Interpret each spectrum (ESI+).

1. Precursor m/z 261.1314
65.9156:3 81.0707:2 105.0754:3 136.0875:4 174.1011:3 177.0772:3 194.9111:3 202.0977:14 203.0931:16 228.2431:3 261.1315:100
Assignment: Composition C10H22NaO6+; not identified further. This ion alone may not settle the call. Eluted at 11.7 min.

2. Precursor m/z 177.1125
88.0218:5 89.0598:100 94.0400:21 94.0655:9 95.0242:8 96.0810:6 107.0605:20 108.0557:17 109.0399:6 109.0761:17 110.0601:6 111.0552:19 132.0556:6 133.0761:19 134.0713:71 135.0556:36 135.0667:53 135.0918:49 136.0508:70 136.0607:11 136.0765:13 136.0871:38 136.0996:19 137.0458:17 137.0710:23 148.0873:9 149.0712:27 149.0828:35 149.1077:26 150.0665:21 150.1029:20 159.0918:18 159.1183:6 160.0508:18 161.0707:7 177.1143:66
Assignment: Composition C8H17O4+; not identified further. A better scan would help confirm this. Eluted at 11.7 min.

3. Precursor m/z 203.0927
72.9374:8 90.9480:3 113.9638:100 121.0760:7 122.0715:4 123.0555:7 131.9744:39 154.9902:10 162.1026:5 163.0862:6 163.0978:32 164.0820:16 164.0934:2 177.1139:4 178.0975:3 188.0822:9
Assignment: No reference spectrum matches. No confident formula. Eluted at 11.7 min.

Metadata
Acquired on: Q Exactive
Run type: standard
Method: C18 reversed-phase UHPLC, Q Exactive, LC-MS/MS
Material: Sigma chemical standard mixture
Project: ONR - Primary - Standards
Keywords: metabolomics, ONR, SEED, Standards
MassIVE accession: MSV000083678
